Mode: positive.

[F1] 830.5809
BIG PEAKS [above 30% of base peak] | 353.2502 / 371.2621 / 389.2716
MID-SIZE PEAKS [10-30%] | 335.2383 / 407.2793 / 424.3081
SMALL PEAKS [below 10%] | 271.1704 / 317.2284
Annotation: Likely 3-alpha-7-beta-12-keto, CC(CCC(=O)O)C1CCC2C3C(O)CC4CC(O)CCC4(C)C3CC(=O)C12C or a close isomer (C24H38O5, [2M+NH4]+). Another ion of the same compound would help confirm this. Elutes at 1027 s.
Assigned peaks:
  271.1704 C18H23O2+
  317.2284 C24H29+
  335.2383 C24H31O+
  353.2502 C24H33O2+
  371.2621 C24H35O3+
  389.2716 C24H37O4+
  424.3081 C24H42NO5+

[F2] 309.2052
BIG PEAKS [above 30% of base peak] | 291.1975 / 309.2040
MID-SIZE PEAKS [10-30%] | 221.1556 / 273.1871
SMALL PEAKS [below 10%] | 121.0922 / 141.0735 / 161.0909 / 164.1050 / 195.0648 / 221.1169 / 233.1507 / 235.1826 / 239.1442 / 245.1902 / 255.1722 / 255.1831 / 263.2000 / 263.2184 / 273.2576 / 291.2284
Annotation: Ion C18H29O4+, likely [M+H]+ of C18H28O4; structure open. Elutes at 1050 s.
Assigned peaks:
  195.0648 C10H11O4+
  221.1169 C13H17O3+ (C5H12O lost)
  221.1556 C14H21O2+ (C4H8O2 lost)
  245.1902 C17H25O+ (CH2O2 + H2O lost)
  263.2000 C17H27O2+ (CH2O2 lost)
  273.1871 C18H25O2+ (2 H2O lost)
  291.1975 C18H27O3+ (H2O lost)
  309.2040 precursor

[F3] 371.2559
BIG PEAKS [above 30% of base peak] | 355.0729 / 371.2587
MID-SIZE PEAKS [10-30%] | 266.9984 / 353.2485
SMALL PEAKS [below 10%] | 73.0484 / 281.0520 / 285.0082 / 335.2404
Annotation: Best ion formula, uncertain: C24H35O3+. Elutes at 1067 s.

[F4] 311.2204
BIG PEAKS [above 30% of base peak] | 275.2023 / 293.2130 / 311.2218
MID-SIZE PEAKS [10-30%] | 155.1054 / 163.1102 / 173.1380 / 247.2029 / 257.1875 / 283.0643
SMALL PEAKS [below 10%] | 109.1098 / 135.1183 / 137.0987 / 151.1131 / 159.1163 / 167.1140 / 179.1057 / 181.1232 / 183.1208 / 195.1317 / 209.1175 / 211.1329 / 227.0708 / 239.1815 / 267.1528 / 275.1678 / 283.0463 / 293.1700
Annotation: Ion C18H31O4+, likely [M+H]+ of C18H30O4; structure open. Elutes at 1055 s.
Assigned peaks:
  137.0987 C9H13O+
  151.1131 C10H15O+
  159.1163 C12H15+
  179.1057 C11H15O2+
  181.1232 C11H17O2+
  209.1175 C12H17O3+
  239.1815 C18H23+ (H8O4 lost)
  275.2023 C18H27O2+ (2 H2O lost)
  293.2130 C18H29O3+ (H2O lost)
  311.2218 precursor

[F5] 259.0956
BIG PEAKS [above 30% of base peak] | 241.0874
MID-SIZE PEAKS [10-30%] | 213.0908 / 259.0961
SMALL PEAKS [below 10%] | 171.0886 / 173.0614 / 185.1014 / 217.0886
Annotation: Ion C15H15O4+, likely [M+H]+ of C15H14O4; structure open. Elutes at 1055 s.
Assigned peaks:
  173.0614 C11H9O2+ (C4H6O2 lost)
  213.0908 C14H13O2+ (CH2O2 lost)
  217.0886 C13H13O3+ (C2H2O lost)
  241.0874 C15H13O3+ (H2O lost)
  259.0961 precursor

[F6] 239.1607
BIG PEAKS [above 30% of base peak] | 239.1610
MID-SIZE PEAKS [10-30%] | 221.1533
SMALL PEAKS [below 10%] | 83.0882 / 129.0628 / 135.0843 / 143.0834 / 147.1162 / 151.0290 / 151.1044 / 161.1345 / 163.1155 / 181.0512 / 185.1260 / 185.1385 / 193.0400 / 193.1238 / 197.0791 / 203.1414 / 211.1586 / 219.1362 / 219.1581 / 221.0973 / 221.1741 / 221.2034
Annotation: Ion formula C12H24NaO3+; adduct and structure open. Another ion of the same compound would help confirm this. Elutes at 1085 s.

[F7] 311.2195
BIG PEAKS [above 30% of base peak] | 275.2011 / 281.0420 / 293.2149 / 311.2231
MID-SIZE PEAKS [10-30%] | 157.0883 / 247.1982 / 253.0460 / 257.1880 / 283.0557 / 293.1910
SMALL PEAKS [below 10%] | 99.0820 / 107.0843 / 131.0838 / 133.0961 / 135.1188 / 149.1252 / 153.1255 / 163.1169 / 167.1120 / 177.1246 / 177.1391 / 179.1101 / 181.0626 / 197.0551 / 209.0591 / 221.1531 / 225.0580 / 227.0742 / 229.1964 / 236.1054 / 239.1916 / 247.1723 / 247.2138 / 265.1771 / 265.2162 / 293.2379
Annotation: Ion C18H31O4+, likely [M+H]+ of C18H30O4; structure open. This scan alone may not settle the call. Elutes at 1086 s.
Assigned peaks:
  99.0820 C6H11O+
  107.0843 C8H11+
  135.1188 C10H15+
  157.0883 C8H13O3+
  221.1531 C14H21O2+ (C4H10O2 lost)
  229.1964 C17H25+ (CH6O4 lost)
  247.1723 C16H23O2+ (C2H8O2 lost)
  275.2011 C18H27O2+ (2 H2O lost)
  293.2149 C18H29O3+ (H2O lost)
  311.2231 precursor

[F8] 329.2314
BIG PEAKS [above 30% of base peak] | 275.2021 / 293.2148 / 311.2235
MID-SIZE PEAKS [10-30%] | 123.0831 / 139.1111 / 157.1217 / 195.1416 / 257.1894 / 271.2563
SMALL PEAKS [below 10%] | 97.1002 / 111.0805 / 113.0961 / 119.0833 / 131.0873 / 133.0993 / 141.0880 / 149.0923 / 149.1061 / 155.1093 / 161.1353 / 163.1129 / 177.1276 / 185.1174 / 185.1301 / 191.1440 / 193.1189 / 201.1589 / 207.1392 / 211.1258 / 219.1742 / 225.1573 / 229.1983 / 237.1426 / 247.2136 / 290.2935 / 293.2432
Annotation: Best ion formula, uncertain: C18H33O5+. Elutes at 1048 s.
Assigned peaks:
  97.1002 C7H13+
  111.0805 C7H11O+
  113.0961 C7H13O+
  131.0873 C10H11+
  139.1111 C9H15O+
  155.1093 C9H15O2+
  157.1217 C9H17O2+
  163.1129 C11H15O+
  177.1276 C12H17O+
  185.1174 C10H17O3+
  219.1742 C15H23O+
  229.1983 C17H25+
  257.1894 C18H25O+ (H8O4 lost)
  275.2021 C18H27O2+ (3 H2O lost)
  293.2148 C18H29O3+ (2 H2O lost)
  311.2235 C18H31O4+ (H2O lost)

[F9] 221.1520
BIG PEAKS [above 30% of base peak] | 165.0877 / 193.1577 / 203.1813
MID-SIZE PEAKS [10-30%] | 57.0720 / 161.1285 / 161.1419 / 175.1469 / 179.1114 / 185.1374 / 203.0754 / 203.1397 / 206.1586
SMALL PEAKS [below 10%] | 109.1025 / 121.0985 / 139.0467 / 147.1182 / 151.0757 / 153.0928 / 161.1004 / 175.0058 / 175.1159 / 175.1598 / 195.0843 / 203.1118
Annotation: Best ion formula, uncertain: C14H21O2+. This scan alone may not settle the call. Elutes at 1046 s.

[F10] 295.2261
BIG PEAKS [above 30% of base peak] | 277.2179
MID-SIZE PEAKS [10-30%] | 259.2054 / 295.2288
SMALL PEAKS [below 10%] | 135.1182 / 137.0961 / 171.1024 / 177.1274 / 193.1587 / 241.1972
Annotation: Ion C18H31O3+, likely [M+H]+ of C18H30O3; structure open. Elutes at 1072 s.
Assigned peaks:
  137.0961 C9H13O+
  171.1024 C9H15O3+
  241.1972 C18H25+ (3 H2O lost)
  259.2054 C18H27O+ (2 H2O lost)
  277.2179 C18H29O2+ (H2O lost)
  295.2288 precursor

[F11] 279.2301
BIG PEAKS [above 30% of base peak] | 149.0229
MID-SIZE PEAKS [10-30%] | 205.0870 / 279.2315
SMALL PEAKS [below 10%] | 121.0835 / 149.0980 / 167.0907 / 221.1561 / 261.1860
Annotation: Best ion formula, uncertain: C18H31O2+. Another ion of the same compound would help confirm this. Some main peaks are unassigned, so the spectrum may be mixed. Elutes at 1083 s.

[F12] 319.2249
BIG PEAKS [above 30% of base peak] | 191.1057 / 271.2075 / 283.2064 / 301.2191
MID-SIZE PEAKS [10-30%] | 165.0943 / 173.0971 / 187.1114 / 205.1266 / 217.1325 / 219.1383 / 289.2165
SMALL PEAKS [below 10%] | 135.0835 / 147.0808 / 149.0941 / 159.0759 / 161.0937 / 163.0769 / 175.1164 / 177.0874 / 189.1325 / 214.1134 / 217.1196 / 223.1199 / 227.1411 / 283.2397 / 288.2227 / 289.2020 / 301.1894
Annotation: Ion C20H31O3+, likely [M+H]+ of C20H30O3; structure open. Elutes at 1025 s.
Assigned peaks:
  163.0769 C10H11O2+
  173.0971 C12H13O+
  187.1114 C13H15O+
  191.1057 C12H15O2+
  219.1383 C14H19O2+
  271.2075 C19H27O+ (CH4O2 lost)
  283.2064 C20H27O+ (2 H2O lost)
  289.2165 C19H29O2+ (CH2O lost)
  301.2191 C20H29O2+ (H2O lost)

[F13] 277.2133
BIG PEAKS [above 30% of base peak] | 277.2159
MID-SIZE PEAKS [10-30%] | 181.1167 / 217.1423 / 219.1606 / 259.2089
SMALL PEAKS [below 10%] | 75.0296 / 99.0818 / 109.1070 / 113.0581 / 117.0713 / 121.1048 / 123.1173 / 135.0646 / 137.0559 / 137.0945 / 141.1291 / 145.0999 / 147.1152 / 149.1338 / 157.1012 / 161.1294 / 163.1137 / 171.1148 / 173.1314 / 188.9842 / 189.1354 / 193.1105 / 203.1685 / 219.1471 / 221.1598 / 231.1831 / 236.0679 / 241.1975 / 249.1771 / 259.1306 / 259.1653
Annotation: Best ion formula, uncertain: C18H29O2+. Another ion of the same compound would help confirm this. Elutes at 1084 s.

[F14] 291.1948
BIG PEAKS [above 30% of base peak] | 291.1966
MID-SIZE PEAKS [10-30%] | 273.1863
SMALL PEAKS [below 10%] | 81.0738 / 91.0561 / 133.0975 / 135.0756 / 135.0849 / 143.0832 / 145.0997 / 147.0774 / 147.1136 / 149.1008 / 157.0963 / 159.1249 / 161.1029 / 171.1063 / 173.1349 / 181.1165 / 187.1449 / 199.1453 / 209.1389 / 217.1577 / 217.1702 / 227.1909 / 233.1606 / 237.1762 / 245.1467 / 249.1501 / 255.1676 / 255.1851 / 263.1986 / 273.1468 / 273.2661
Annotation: Best ion formula, uncertain: C18H27O3+. Elutes at 1070 s.
Assigned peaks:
  91.0561 C7H7+
  217.1577 C15H21O+ (C3H6O2 lost)
  249.1501 C15H21O3+ (C3H6 lost)
  273.1863 C18H25O2+ (H2O lost)
  291.1966 precursor
Chance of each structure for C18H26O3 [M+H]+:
  oxabolone, CC12CCC3C4CCC(=O)C(O)=C4CCC3C1CCC2O, p=0.07
  CC(C=CC1=C(C)CC(O)CC1(C)C)=CC=CC(=O)CO, p=0.03
  not listed, p=0.90

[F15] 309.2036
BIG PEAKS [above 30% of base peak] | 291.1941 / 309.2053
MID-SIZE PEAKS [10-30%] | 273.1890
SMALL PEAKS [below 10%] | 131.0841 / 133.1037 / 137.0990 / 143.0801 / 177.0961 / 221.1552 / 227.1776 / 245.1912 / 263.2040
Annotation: Best ion formula, uncertain: C18H29O4+. This scan alone may not settle the call. Elutes at 1058 s.
Assigned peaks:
  245.1912 C17H25O+ (CH2O2 + H2O lost)
  263.2040 C17H27O2+ (CH2O2 lost)
  273.1890 C18H25O2+ (2 H2O lost)
  291.1941 C18H27O3+ (H2O lost)
  309.2053 precursor

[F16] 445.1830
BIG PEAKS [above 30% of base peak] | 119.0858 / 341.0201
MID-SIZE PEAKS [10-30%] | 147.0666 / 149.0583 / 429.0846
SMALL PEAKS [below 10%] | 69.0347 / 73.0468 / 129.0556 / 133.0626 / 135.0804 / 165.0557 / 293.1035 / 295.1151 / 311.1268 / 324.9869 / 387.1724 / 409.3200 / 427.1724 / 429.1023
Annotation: Reads as siloxane background ion. Elutes at 1032 s.

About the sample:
Instrument: TripleTOF 5600
Preparation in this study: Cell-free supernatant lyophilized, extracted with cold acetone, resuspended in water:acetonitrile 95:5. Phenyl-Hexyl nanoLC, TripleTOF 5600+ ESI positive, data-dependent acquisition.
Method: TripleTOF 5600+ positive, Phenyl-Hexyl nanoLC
Material: culture medium
Run type: medium control
Treatment: 1 M NaCl (optimal)
Data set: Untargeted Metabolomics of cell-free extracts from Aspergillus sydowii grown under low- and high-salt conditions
